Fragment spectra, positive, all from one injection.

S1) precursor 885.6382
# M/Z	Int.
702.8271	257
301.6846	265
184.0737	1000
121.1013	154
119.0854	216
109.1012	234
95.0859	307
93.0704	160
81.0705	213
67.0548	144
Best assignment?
Small ions: 121.1013 C9H13+, 119.0854 C9H11+, 109.1012 C8H13+, 95.0859 C7H11+, 93.0704 C7H9+, 81.0705 C6H9+, 67.0548 C5H7+. RT 13.4 min.

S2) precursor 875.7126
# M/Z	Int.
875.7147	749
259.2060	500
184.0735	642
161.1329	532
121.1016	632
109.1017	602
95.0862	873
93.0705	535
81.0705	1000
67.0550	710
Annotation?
Small ions: 161.1329 C12H17+, 121.1016 C9H13+, 109.1017 C8H13+, 95.0862 C7H11+, 93.0705 C7H9+, 81.0705 C6H9+, 67.0550 C5H7+. RT 13.6 min.

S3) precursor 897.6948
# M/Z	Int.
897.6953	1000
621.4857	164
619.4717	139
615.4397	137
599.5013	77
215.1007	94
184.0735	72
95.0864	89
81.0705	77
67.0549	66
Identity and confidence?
Small ions: 95.0864 C7H11+, 81.0705 C6H9+, 67.0549 C5H7+. RT 13.6 min.

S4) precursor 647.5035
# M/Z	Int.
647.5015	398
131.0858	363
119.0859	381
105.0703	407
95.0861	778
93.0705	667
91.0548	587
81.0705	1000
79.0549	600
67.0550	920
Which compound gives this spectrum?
Ion C43H67O4+, likely [M+H-H2O]+ of C43H68O5; structure open. RT 13.6 min.
Peak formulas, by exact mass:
  647.5015 C43H67O4+ (precursor)
  131.0858 C10H11+
  119.0859 C9H11+
  105.0703 C8H9+
  95.0861 C7H11+
  93.0705 C7H9+
  91.0548 C7H7+
  81.0705 C6H9+
  79.0549 C6H7+
  67.0550 C5H7+

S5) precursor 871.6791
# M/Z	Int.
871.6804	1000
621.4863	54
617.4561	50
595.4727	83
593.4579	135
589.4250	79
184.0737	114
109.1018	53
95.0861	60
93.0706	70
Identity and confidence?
Small ions: 109.1018 C8H13+, 95.0861 C7H11+, 93.0706 C7H9+. RT 13.6 min.

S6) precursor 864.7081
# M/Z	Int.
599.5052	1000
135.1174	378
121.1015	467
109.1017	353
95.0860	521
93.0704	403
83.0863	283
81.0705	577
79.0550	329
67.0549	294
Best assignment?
Tentative composition C55H94NO6+. RT 13.4 min.
Peak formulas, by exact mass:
  599.5052 C39H67O4+
  135.1174 C10H15+
  121.1015 C9H13+
  109.1017 C8H13+
  95.0860 C7H11+
  93.0704 C7H9+
  83.0863 C6H11+
  81.0705 C6H9+
  79.0550 C6H7+
  67.0549 C5H7+

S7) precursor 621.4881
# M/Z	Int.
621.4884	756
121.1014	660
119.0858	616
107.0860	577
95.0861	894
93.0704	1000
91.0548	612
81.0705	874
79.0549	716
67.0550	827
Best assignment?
Tentative composition C41H65O4+. RT 13.6 min.
Peak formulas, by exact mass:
  621.4884 C41H65O4+ (precursor)
  121.1014 C9H13+
  119.0858 C9H11+
  107.0860 C8H11+
  95.0861 C7H11+
  93.0704 C7H9+
  91.0548 C7H7+
  81.0705 C6H9+
  79.0549 C6H7+
  67.0550 C5H7+

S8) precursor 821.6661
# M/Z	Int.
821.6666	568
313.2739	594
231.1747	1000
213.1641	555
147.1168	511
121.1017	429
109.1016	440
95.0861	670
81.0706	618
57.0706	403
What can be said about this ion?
Tentative composition C53H89O6+. RT 13.4 min.
Peak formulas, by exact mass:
  821.6666 C53H89O6+ (precursor)
  313.2739 C19H37O3+
  231.1747 C16H23O+
  213.1641 C16H21+
  147.1168 C11H15+
  121.1017 C9H13+
  109.1016 C8H13+
  95.0861 C7H11+
  81.0706 C6H9+
  57.0706 C4H9+

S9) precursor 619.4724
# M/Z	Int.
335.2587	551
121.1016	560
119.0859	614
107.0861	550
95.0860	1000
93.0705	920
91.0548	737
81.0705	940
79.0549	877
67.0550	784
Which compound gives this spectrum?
Tentative composition C41H63O4+. RT 13.4 min.
Peak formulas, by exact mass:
  335.2587 C21H35O3+
  121.1016 C9H13+
  119.0859 C9H11+
  107.0861 C8H11+
  95.0860 C7H11+
  93.0705 C7H9+
  91.0548 C7H7+
  81.0705 C6H9+
  79.0549 C6H7+
  67.0550 C5H7+

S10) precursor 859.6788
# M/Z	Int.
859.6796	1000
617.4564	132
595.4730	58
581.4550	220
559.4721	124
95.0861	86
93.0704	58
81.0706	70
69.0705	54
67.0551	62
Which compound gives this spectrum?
Tentative composition C54H92NaO6+. RT 13.6 min.
Peak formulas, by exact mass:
  859.6796 C54H92NaO6+ (precursor)
  617.4564 C39H62NaO4+
  581.4550 C36H62NaO4+
  95.0861 C7H11+
  93.0704 C7H9+
  81.0706 C6H9+
  69.0705 C5H9+
  67.0551 C5H7+

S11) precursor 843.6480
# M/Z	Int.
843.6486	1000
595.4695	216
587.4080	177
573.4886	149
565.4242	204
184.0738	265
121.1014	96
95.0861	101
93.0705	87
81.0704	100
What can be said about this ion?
Small ions: 121.1014 C9H13+, 95.0861 C7H11+, 93.0705 C7H9+, 81.0704 C6H9+. RT 13.4 min.

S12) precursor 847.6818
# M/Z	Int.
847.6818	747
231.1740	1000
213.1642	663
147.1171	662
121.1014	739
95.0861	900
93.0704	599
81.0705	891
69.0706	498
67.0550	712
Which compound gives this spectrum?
Tentative composition C55H91O6+. Class: Glycerolipids. RT 13.4 min.
Peak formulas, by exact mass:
  847.6818 C55H91O6+ (precursor)
  213.1642 C16H21+
  147.1171 C11H15+
  121.1014 C9H13+
  95.0861 C7H11+
  93.0704 C7H9+
  81.0705 C6H9+
  69.0706 C5H9+
  67.0550 C5H7+

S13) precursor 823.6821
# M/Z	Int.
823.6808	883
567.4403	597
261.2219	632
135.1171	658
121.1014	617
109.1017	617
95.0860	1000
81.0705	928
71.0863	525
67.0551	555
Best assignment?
Ion C53H91O6+, likely [M+H]+ of C53H90O6; structure open. Class: Glycerolipids. RT 13.6 min.
Peak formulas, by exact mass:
  823.6808 C53H91O6+ (precursor)
  261.2219 C18H29O+
  135.1171 C10H15+
  121.1014 C9H13+
  109.1017 C8H13+
  95.0860 C7H11+
  81.0705 C6H9+
  71.0863 C5H11+
  67.0551 C5H7+

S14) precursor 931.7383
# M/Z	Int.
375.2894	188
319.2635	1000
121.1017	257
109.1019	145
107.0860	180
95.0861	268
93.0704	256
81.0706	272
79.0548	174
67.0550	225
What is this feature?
Small ions: 121.1017 C9H13+, 109.1019 C8H13+, 107.0860 C8H11+, 95.0861 C7H11+, 93.0704 C7H9+, 81.0706 C6H9+, 79.0548 C6H7+, 67.0550 C5H7+. RT 13.6 min.

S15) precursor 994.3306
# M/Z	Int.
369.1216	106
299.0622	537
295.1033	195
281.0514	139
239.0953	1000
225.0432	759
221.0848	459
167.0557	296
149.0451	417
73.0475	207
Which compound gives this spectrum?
Small ions: 149.0451 C5H9O5+. RT 13.5 min.

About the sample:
Organism or sample type: Danio rerio
Acquired on: Thermo Q Exactive HF-X Orbitrap
Preparation in this study: Whole zebrafish (4 weeks) homogenized in MTBE/methanol/water; upper phase dried, reconstituted in IPA. Reversed-phase C18 UPLC, Q Exactive, positive/negative switching, data-dependent MS/MS; LipidSearch.
Genotype: tango2 mutant
Method: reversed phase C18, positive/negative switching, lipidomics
Time: 4 weeks
Material: muscle
Sample: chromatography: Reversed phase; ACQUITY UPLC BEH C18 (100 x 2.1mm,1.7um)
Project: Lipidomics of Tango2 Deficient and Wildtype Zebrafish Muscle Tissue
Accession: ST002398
